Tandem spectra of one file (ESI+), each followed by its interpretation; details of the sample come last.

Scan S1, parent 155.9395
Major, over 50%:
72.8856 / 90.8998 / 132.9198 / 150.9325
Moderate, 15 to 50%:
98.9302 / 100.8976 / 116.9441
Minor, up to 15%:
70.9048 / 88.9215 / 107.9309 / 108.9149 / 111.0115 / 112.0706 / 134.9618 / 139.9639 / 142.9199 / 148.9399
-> Likely inorganic or metal-containing ion. RT = 9 s

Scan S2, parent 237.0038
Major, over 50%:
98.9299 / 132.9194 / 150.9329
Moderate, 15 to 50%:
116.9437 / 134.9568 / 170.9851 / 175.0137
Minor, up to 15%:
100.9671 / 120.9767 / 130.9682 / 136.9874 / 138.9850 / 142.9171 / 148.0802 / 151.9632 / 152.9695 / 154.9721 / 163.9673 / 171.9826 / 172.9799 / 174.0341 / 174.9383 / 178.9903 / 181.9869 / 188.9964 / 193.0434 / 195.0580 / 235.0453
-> Likely inorganic or metal-containing ion. A better scan would help confirm this. RT = 12 s

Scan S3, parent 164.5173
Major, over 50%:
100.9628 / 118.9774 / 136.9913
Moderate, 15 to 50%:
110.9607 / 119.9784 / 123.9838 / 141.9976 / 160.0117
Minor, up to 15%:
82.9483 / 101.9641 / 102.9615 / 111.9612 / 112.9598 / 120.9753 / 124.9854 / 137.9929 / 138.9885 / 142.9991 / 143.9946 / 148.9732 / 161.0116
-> Likely inorganic or metal-containing ion. RT = 12 s

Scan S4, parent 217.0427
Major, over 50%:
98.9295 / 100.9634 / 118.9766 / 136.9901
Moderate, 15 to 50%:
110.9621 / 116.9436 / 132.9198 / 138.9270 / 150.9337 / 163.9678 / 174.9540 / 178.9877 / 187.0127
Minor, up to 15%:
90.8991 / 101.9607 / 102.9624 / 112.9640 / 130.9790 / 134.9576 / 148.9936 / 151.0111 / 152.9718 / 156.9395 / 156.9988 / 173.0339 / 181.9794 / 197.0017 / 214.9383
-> Likely inorganic or metal-containing ion. RT = 13 s

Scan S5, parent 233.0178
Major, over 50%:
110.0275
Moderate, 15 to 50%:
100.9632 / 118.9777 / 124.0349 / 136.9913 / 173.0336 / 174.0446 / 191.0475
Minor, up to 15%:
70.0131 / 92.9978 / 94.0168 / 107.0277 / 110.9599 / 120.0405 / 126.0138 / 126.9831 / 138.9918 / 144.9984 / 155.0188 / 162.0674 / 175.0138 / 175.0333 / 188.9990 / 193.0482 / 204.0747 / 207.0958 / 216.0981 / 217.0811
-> Reads as calcium adduct ion (CaC10H11NOS+). RT = 22 s

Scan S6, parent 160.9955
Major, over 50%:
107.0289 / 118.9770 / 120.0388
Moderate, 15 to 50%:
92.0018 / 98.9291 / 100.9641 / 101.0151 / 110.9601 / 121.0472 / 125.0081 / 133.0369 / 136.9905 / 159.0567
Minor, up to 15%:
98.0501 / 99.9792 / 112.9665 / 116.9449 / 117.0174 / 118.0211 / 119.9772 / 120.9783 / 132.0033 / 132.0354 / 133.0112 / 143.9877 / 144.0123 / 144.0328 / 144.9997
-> Likely inorganic or metal-containing ion. A better scan would help confirm this. RT = 24 s

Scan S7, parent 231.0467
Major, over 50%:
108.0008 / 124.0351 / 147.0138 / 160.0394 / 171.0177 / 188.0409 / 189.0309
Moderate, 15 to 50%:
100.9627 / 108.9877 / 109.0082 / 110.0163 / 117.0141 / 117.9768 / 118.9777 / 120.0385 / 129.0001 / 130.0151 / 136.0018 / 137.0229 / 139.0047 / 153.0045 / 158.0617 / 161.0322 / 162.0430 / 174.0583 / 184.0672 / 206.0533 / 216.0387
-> Neutral losses: HNCO to 188.0409. RT = 28 s

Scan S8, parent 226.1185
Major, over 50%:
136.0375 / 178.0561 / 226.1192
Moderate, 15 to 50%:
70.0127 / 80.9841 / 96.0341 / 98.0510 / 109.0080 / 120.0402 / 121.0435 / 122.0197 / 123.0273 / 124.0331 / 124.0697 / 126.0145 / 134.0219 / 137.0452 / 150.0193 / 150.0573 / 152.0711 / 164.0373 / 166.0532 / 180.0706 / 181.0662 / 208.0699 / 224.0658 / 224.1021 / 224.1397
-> Ion formula probably C10H16N3O3+. Some main peaks are unassigned, so the spectrum may be mixed. RT = 39 s

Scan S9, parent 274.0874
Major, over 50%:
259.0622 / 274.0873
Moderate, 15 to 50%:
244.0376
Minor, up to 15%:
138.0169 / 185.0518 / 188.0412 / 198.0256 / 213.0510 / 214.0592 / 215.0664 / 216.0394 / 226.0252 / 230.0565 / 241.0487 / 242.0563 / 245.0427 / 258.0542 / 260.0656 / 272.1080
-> Formula candidates: C18H12NO2+ (score 0.75, explains 34%). The first would be C18H11NO2 as [M+H]+. RT = 42 s

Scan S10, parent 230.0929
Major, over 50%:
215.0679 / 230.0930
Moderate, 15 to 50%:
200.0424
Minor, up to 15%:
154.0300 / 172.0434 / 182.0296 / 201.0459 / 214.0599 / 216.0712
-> Ion formula probably C12H12N3O2+. RT = 53 s.
Peak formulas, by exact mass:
- m/z 230.0930 C12H12N3O2+ precursor
- m/z 215.0679 C11H9N3O2+•

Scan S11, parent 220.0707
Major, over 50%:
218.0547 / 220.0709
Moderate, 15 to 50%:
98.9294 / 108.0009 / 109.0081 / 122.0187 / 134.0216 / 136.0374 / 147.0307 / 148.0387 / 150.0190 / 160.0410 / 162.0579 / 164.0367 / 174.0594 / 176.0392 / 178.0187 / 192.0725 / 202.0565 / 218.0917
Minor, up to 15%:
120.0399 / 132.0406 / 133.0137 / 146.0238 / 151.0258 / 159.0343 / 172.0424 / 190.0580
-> Ion formula probably C10H10N3O3+. A better scan would help confirm this. Some main peaks are unassigned, so the spectrum may be mixed. RT = 66 s

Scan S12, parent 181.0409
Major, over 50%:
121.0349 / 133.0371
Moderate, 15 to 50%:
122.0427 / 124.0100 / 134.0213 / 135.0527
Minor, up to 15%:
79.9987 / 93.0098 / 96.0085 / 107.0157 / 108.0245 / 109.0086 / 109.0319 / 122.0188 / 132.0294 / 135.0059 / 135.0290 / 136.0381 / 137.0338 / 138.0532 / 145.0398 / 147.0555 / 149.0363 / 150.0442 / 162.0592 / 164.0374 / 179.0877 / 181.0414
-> Neutral losses: CH4S to 133.0371. RT = 67 s

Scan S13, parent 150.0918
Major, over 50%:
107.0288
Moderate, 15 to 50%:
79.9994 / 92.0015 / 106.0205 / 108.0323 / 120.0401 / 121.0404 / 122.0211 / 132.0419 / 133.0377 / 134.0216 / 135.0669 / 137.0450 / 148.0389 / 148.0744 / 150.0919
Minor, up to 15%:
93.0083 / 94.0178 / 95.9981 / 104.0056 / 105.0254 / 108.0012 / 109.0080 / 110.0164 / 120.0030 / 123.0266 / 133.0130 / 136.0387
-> Ion formula probably C9H12NO+. A better scan would help confirm this. Some main peaks are unassigned, so the spectrum may be mixed. RT = 75 s

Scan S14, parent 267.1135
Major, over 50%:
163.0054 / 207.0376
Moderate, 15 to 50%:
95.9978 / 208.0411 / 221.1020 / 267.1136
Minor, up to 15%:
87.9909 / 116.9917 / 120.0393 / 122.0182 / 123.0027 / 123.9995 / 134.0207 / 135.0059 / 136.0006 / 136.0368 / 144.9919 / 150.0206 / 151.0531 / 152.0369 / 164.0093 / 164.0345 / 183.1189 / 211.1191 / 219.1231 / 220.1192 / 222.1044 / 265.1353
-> Reads as calcium adduct ion (CaC10H19N4O2+). RT = 82 s

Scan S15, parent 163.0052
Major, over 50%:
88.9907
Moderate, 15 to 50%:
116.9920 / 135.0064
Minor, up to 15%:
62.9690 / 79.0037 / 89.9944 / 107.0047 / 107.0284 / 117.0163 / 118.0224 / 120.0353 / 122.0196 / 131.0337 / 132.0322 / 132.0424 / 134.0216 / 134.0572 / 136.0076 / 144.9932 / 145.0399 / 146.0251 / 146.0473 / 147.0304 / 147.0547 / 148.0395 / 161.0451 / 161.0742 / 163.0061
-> Likely metal adduct ion. RT = 106 s

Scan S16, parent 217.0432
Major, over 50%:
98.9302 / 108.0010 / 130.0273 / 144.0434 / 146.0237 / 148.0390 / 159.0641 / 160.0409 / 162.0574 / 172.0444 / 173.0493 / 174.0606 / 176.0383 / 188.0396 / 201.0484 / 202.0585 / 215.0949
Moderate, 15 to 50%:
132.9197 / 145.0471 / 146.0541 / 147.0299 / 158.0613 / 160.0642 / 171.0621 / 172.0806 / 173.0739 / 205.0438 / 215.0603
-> Likely inorganic or metal-containing ion. A better scan would help confirm this. RT = 128 s

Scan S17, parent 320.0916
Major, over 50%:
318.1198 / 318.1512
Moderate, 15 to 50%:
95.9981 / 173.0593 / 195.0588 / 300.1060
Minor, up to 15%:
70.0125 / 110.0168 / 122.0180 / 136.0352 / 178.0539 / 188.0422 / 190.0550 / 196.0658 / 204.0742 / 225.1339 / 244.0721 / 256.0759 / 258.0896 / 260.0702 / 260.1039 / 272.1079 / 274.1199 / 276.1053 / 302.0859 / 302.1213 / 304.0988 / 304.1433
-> Neutral losses: C2H4O2 to 260.0702, CH2O2 + H2O to 256.0759. RT = 134 s

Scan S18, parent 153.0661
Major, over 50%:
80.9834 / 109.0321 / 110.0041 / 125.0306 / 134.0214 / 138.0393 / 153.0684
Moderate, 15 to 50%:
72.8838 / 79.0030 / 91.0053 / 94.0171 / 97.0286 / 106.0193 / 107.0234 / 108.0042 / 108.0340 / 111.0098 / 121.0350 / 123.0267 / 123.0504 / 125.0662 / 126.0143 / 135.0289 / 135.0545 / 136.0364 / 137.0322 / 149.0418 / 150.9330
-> Ion formula probably C7H9N2O2+. A better scan would help confirm this. Some main peaks are unassigned, so the spectrum may be mixed. RT = 140 s

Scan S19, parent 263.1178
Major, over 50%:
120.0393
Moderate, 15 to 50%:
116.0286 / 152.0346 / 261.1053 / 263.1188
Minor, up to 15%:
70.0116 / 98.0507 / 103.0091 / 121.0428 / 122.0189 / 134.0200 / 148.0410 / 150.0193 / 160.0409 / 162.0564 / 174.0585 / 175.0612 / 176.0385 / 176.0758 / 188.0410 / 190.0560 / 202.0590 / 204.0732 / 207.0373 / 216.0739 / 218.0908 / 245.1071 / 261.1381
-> Formula candidates: C9H19N4O3S+ (score 0.56, explains 41%). The first would be C9H18N4O3S as [M+H]+. Assuming C9H19N4O3S+: fragment formulas: 245.1071 C9H17N4O2S+, 176.0385 C6H10NO3S+, 174.0585 C7H12NO2S+, 116.0286 C3H6N3S+. RT = 145 s

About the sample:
Listed for the study as a whole: Paenibacillus peoriae KCTC 3763, Pseudomonas fluorescens
Mass spectrometer: impact HD
Sample metadata: time: day 0; material: ground coffee culture extract; extract: 50% methanol in water
Project: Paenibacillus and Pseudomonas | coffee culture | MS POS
